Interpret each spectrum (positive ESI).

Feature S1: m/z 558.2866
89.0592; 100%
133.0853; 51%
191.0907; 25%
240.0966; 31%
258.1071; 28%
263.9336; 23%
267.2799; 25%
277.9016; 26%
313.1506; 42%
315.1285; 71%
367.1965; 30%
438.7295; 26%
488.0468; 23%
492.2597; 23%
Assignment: No formula scored well. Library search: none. The spectrum may be mixed. RT = 7.9 min Collision energy 35.

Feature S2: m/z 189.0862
65.0188; 3%
83.0600; 5% C4H7N2+ (C3H6O4 lost)
84.0439; 100% C4H6NO+ (C3H7NO3 lost)
117.0649; 3%
121.9723; 5%
130.0493; 96% C5H8NO3+ (C2H5NO lost)
131.1198; 4%
Assignment: Tentatively Aceglutamide, CC(=O)NC(CCC(N)=O)C(=O)O (C7H12N2O4, [M+H]+). (p = 0.67). RT = 7.9 min Collision energy 35.
Structure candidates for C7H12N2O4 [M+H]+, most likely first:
- Aceglutamide, CC(=O)NC(CCC(N)=O)C(=O)O (0.67)
- something else (0.33)

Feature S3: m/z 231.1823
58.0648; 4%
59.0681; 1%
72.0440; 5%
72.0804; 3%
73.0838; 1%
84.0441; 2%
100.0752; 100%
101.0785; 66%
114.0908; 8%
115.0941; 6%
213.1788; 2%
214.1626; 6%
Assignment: No formula scored well. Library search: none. The spectrum may be mixed. RT = 7.9 min Collision energy 35.

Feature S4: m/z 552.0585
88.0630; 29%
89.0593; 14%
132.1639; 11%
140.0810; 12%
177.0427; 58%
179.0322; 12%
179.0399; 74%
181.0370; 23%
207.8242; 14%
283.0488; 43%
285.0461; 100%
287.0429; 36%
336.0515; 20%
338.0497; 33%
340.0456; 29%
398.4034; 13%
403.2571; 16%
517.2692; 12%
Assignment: No formula scored well. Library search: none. RT = 7.9 min Collision energy 35.

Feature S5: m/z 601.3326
81.0695; 3%
83.0851; 2%
85.1006; 4% C6H13+
89.0592; 6% C4H9O2+
95.0850; 3%
97.1005; 3%
98.9836; 9% H4O4P+
109.1007; 2%
123.1163; 2%
133.0851; 3%
155.0096; 18% C3H8O5P+
177.1116; 2%
261.0356; 2%
317.0617; 2%
335.0735; 2%
341.3041; 100% C21H41O3+
421.2704; 5% C21H42O6P+ (C6H12O6 lost)
565.3118; 6% C27H50O10P+ (2 H2O lost)
Assignment: Likely the lipid LPI 18:0 (C27H53O12P, [M+H]+). (p = 0.75) The spectrum may be mixed. RT = 8.0 min Collision energy 35.

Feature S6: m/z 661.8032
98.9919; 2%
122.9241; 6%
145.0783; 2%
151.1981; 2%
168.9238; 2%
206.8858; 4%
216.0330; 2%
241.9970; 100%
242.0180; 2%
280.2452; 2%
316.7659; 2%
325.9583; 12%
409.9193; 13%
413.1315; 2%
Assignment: Likely inorganic or metal-containing ion. (p = 0.80). RT = 8.1 min Collision energy 35.

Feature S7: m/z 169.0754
57.9674; 2%
115.0536; 8% C9H7+ (C2H2N2 lost)
126.1271; 3%
169.0753; 100% C11H9N2+ (precursor)
Assignment: Likely formula C11H8N2 ([M+H]+, ion C11H9N2+). (p = 0.78). RT = 8.1 min Collision energy 35.
Structure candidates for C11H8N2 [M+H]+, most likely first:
- Norharman, c1ccc2c(c1)[nH]c1cnccc12 (0.41)
- Carboline, c1ccc2c(c1)[nH]c1ncccc12 (0.07)
- 3H-pyrrolo[2,3-c]quinoline, c1ccc2c(c1)ncc1[nH]ccc12 (0.03)
- something else (0.49)

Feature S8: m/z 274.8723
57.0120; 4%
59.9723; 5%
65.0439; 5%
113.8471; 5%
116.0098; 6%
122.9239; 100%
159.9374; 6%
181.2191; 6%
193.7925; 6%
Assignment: Likely inorganic or metal-containing ion. (p = 0.65). RT = 8.2 min Collision energy 35.

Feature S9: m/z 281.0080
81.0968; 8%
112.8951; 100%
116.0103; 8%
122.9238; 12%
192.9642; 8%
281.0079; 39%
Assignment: Likely inorganic or metal-containing ion. (p = 0.65). RT = 8.2 min Collision energy 35.

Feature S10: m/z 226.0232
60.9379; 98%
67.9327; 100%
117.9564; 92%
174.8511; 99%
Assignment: Likely inorganic or metal-containing ion. (p = 0.65). RT = 8.2 min Collision energy 35.

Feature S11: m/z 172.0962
53.9890; 4%
56.9872; 4%
68.0491; 69% C4H6N+ (C4H8O3 lost)
72.0805; 6% C4H10N+ (C4H4O3 lost)
113.0705; 15%
114.0545; 100% C5H8NO2+ (C3H6O lost)
124.9243; 4%
155.1173; 25%
Assignment: Likely formula C8H13NO3 ([M+H]+, ion C8H14NO3+). (p = 0.82). RT = 8.3 min Collision energy 35.
Structure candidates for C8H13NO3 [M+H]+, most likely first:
- CC(=O)CC1CCC(C(=O)O)N1 (in silico) (0.15)
- something else (0.85)

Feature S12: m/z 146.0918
58.0649; 10% C3H8N+ (C2H4N2O2 lost)
62.9287; 11%
86.0596; 100% C4H8NO+ (CH4N2O lost)
87.0629; 21%
136.9868; 6%
Assignment: Likely formula C5H11N3O2 ([M+H]+, ion C5H12N3O2+). (p = 0.86). RT = 8.3 min Collision energy 35.

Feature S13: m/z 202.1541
70.0647; 16% C4H8N+ (C5H12N2O2 lost)
72.0804; 15% C4H10N+ (C5H10N2O2 lost)
76.9965; 12%
92.9836; 9%
93.1277; 10%
119.9230; 12%
144.1012; 100% C7H14NO2+ (C2H6N2 lost)
166.9120; 12%
170.0378; 11%
190.8944; 11%
Assignment: Best ion formula, uncertain: C9H20N3O2+. (p = 0.89) The spectrum may be mixed. RT = 8.4 min Collision energy 35.

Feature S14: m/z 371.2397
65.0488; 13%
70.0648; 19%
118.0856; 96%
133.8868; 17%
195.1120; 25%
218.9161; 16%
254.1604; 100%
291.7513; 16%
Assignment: No formula scored well. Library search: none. RT = 8.4 min Collision energy 35.

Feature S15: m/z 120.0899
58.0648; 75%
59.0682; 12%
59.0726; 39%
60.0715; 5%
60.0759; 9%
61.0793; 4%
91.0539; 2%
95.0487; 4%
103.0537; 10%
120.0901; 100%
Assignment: No formula scored well. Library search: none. RT = 8.5 min Collision energy 35.

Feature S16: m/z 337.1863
70.0647; 100% C4H8N+
86.0597; 51% C4H8NO+
130.0186; 43%
178.9741; 54%
180.0746; 40%
214.0876; 37%
240.1331; 56% C11H18N3O3+ (C5H7NO lost)
268.1278; 84% C12H18N3O4+ (C4H7N lost)
337.1858; 95% C16H25N4O4+ (precursor)
Assignment: Likely formula C16H24N4O4 ([M+H]+, ion C16H25N4O4+). Likely class: Carboxylic acids and derivatives. This scan alone may not settle the call. (p = 0.91). RT = 8.5 min Collision energy 35.

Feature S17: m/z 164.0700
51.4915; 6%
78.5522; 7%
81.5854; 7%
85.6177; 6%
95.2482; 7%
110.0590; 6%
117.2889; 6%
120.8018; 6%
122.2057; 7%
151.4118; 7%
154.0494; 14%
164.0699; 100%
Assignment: Best ion formula, uncertain: C9H10NO2+. This scan alone may not settle the call. RT = 8.5 min Collision energy 35.

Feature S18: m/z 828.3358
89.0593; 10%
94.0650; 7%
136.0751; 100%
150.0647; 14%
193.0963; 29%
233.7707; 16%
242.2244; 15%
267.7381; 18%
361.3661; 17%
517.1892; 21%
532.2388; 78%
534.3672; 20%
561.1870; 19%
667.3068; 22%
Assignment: No formula scored well. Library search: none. RT = 8.6 min Collision energy 35.

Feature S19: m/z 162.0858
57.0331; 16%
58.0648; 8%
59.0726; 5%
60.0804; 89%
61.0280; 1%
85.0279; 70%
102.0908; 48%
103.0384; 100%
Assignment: No formula scored well. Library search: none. The spectrum may be mixed. RT = 8.6 min Collision energy 35.

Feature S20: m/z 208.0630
56.0492; 38% C3H6N+ (C4H8O4S lost)
68.0491; 13% C4H6N+ (C3H8O4S lost)
74.0233; 23% C2H4NO2+ (C5H10O2S lost)
92.9324; 11%
98.0595; 100% C5H8NO+ (C2H6O3S lost)
102.0541; 11% C4H8NO2+ (C3H6O2S lost)
143.9250; 12%
144.0649; 98% C6H10NO3+ (CH4OS lost)
Assignment: Tentatively N-Acetylmethionine sulfoxide, CC(=O)NC(CCS(C)=O)C(=O)O (C7H13NO4S, [M+H]+). Likely class: Carboxylic acids and derivatives. (p = 0.56). RT = 8.6 min Collision energy 35.
Structure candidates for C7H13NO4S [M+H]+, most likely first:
- N-Acetylmethionine sulfoxide, CC(=O)NC(CCS(C)=O)C(=O)O (0.56)
- something else (0.44)

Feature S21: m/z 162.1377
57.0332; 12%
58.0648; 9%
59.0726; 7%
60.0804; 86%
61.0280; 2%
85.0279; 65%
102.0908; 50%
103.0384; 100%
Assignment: No formula scored well. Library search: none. The spectrum may be mixed. RT = 8.7 min Collision energy 35.

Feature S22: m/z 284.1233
66.9761; 16%
70.0647; 100% C4H8N+
73.0280; 17% C3H5O2+
84.0440; 56% C4H6NO+
89.0593; 24% C4H9O2+ (C8H9N3O3 lost)
105.1043; 15%
116.0699; 97% C5H10NO2+ (C7H8N2O3 lost)
133.0854; 17% C6H13O3+ (C6H5N3O2 lost)
173.0909; 36% C7H13N2O3+ (C5H5NO2 lost)
181.0962; 18% C9H13N2O2+ (C3H5NO3 lost)
209.0911; 20% C10H13N2O3+ (C2H5NO2 lost)
234.0359; 15%
239.1475; 16%
Assignment: [M+H]+ of C12H17N3O5; a weak lead is O=C1CCC(C(=O)NCC(=O)N2CCCC2C(=O)O)N1 or something close to it. (p = 0.58). RT = 8.7 min Collision energy 35.
Structure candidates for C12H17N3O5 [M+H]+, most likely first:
- O=C1CCC(C(=O)NCC(=O)N2CCCC2C(=O)O)N1 (0.58)
- Cyclopetide 2, O=C(O)CCC1N=C(O)C2CCCN2C(=O)CN=C1O (0.05)
- something else (0.37)

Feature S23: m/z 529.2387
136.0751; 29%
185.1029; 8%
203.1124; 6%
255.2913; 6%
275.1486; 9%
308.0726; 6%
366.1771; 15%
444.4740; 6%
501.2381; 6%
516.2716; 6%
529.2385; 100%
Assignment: Candidate ion formulas, none certain: C23H38N4O8P+ (score 0.32, explains 75%). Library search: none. RT = 8.7 min Collision energy 35.

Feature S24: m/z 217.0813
58.0648; 8% C3H8N+ (C5H5NO5 lost)
62.0427; 6%
67.0574; 7%
68.0491; 44% C4H6N+ (C4H7NO5 lost)
80.9474; 18%
86.0595; 25% C4H8NO+ (C4H5NO4 lost)
114.0544; 100% C5H8NO2+ (C3H5NO3 lost)
139.0155; 8%
142.0491; 22% C6H8NO3+ (C2H5NO2 lost)
159.8621; 6%
189.0869; 7% C7H13N2O4+ (CO lost)
Assignment: Likely formula C8H12N2O5 ([M+H]+, ion C8H13N2O5+). Likely class: Carboxylic acids and derivatives. (p = 0.84). RT = 8.7 min Collision energy 35.

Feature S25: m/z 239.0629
74.0162; 17%
89.0592; 100% C4H9O2+ (C4H3N2NaO3 lost)
104.9317; 19%
110.9635; 17%
133.0853; 28%
182.0412; 17% C6H9NNaO4+ (C2H3NO lost)
207.2406; 21%
216.8924; 20%
232.1330; 20%
239.0625; 82% C8H12N2NaO5+ (precursor)
Assignment: Likely formula C8H12N2O5 ([M+Na]+, ion C8H12N2NaO5+). Likely class: Carboxylic acids and derivatives. This ion alone may not settle the call. (p = 0.78) The spectrum may be mixed. RT = 8.7 min Collision energy 35.

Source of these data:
Sample origin: Homo sapiens
Instrument: Obitrap ID-X Tribrid
Method: HILIC, positive ESI, metabolomics
Time: 2-10 days (fresh, pre-placement)
Decomposition stage: Fresh
Clinical group: deceased body donor
Material: tibial bone
Dataset: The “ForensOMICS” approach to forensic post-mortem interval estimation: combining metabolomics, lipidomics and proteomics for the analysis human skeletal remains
